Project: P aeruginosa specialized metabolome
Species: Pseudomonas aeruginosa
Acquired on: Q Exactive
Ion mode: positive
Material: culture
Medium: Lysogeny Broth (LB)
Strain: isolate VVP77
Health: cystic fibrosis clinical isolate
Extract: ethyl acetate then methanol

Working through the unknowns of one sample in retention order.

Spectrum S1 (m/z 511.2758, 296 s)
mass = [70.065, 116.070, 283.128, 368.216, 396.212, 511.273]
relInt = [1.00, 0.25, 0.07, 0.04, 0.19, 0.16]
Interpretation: Low-mass fragments fit 116.070 C5H10NO2+, 70.065 C4H8N+. Commonly read as 70.065 (proline immonium), though other structures fit.

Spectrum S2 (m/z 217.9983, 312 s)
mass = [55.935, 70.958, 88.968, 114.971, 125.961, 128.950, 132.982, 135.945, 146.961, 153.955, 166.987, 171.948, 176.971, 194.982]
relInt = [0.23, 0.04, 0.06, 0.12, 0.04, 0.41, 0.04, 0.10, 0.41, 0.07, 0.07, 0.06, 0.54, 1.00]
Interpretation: Reads as inorganic or metal-containing ion. Confidence 0.80.

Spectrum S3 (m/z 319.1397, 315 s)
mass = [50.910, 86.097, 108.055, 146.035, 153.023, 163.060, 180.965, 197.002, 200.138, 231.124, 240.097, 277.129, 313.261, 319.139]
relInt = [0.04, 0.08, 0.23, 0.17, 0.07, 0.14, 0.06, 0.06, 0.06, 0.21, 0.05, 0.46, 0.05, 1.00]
assignment = ["", "C5H12N+", "C5H6N3+", "C7H4N3O+ loss of C8H15NO3", "", "C7H7N4O+ loss of C8H12O3", "", "", "", "C12H15N4O+ loss of C3H4O3", "C10H14N3O4+ loss of C5H5N", "C13H17N4O3+ loss of C2H2O", "", "C15H19N4O4+ precursor"]
Interpretation: C15H19N4O4+; most likely C15H18N4O4 as [M+H]+. No structure assigned. This scan alone may not settle the call. Confidence 0.79.

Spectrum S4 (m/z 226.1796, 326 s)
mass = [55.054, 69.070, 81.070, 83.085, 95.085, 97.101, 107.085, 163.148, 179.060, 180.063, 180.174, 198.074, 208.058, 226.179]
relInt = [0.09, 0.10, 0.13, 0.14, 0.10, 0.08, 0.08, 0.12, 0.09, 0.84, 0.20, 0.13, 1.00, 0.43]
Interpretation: Tentative composition C13H24NO2+.

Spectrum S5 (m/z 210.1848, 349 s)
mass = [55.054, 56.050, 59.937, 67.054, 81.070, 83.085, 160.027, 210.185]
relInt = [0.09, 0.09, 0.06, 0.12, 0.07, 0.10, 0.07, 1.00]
assignment = ["C4H7+ loss of C9H17NO", "C3H6N+ loss of C10H18O", "", "C5H7+ loss of C8H17NO", "C6H9+ loss of C7H15NO", "C6H11+ loss of C7H13NO", "", "C13H24NO+ precursor"]
Interpretation: C13H24NO+; most likely C13H23NO as [M+H]+. No structure assigned. Confidence 0.73.

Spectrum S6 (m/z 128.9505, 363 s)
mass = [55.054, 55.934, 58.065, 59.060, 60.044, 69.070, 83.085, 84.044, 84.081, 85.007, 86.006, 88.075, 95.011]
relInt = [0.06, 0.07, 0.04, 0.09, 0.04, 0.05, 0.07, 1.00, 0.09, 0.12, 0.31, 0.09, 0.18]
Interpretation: Tentative composition C2H3Cl2O2+. The call may need more than this one scan. Some main peaks are unassigned, so the spectrum may be mixed.

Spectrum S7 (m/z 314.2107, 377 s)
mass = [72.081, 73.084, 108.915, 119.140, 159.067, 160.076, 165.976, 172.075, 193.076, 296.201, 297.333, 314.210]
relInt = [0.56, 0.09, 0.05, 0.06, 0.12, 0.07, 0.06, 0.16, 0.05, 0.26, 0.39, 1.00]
assignment = ["C4H10N+", "", "", "", "C10H9NO+•", "C10H10NO+ loss of C10H18O", "", "C11H10NO+ loss of C9H18O", "", "C20H26NO+ loss of H2O", "", "C20H28NO2+ precursor"]
Interpretation: C20H28NO2+; most likely C20H27NO2 as [M+H]+. No structure assigned. Likely class: Quinolines and derivatives. Confidence 0.84.

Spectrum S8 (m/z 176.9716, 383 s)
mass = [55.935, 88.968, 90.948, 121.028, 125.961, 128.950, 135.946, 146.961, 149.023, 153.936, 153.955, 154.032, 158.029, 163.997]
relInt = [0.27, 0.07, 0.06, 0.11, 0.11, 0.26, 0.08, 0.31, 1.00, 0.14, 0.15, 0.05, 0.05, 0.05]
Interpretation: Reads as inorganic or metal-containing ion. Confidence 0.80.

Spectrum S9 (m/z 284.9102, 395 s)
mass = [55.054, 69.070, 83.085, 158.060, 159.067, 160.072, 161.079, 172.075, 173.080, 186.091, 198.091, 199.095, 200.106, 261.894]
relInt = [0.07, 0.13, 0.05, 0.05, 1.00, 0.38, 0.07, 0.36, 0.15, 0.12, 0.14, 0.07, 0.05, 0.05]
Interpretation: Low-mass fragments fit 83.085 C6H11+, 69.070 C5H9+, 55.054 C4H7+.

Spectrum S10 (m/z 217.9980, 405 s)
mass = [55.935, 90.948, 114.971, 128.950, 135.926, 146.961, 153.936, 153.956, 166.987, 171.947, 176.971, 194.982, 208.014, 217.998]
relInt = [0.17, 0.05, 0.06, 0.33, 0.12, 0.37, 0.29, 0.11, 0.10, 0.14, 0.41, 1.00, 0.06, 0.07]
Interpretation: Reads as inorganic or metal-containing ion. Confidence 0.80.

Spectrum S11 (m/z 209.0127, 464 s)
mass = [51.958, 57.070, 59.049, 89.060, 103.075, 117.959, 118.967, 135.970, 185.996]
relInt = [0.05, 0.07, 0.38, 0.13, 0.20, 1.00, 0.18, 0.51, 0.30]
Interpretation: Reads as inorganic or metal-containing ion. Confidence 0.80.

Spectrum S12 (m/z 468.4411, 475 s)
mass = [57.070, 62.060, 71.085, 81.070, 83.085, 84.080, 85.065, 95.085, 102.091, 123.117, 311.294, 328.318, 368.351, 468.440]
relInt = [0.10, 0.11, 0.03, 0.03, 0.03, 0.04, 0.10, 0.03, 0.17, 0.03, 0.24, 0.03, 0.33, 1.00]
assignment = ["C4H9+", "C2H8NO+", "C5H11+", "C6H9+", "C6H11+", "C5H10N+", "C5H9O+", "C7H11+", "C5H12NO+", "C9H15+", "C20H39O2+ loss of C9H19NO", "", "C23H46NO2+ loss of C6H12O", "C29H58NO3+ precursor"]
Interpretation: Likely CCCCCCCCCCCCCCCCCC(=O)OCCN1C(C)(C)CC(O)CC1(C)C or a close isomer (C29H57NO3, [M+H]+). Confidence 0.71.
Possible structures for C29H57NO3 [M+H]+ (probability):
CCCCCCCCCCCCCCCCCC(=O)OCCN1C(C)(C)CC(O)CC1(C)C (0.71)
not listed (0.29)

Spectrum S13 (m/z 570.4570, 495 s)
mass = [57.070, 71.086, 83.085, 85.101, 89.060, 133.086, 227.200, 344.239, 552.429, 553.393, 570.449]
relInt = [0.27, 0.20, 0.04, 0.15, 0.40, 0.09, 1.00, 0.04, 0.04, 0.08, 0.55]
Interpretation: Low-mass fragments fit 133.086 C6H13O3+, 89.060 C4H9O2+, 85.101 C6H13+, 71.086 C5H11+, 57.070 C4H9+. Commonly read as 89.060 (polyethylene glycol unit), though other structures fit.

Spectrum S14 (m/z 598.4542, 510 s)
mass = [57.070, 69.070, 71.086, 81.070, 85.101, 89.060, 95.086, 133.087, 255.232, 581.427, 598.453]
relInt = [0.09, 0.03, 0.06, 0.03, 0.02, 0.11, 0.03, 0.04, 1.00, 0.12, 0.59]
assignment = ["C4H9+", "", "C5H11+", "", "", "C4H9O2+", "", "C6H13O3+", "C16H31O2+", "C30H61O10+ loss of NH3", "C30H64NO10+ precursor"]
Interpretation: Likely CCCCCCCCCCCCCC(=O)OCCOCCOCCOCCOCCOCCOCCOCCO or a close isomer (C30H60O10, [M+NH4]+). Likely class: Fatty Acyls. Confidence 0.75.
Possible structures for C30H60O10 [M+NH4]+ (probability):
CCCCCCCCCCCCCC(=O)OCCOCCOCCOCCOCCOCCOCCOCCO (0.75)
not listed (0.25)

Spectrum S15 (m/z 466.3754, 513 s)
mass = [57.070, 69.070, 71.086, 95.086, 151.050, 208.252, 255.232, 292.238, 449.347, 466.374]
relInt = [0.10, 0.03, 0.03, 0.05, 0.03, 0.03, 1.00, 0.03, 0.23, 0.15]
assignment = ["C4H9+", "", "", "C7H11+", "", "", "C16H31O2+", "", "C24H49O7+ loss of NH3", "C24H52NO7+ precursor"]
Interpretation: [M+NH4]+ of C24H48O7; a weak lead is CCCCCCCCCCCCCC(=O)OCCOCCOCCOCCOCCO or something close to it. Likely class: Fatty Acyls. Confidence 0.70.
Possible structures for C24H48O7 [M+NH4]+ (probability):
CCCCCCCCCCCCCC(=O)OCCOCCOCCOCCOCCO (0.70)
not listed (0.30)
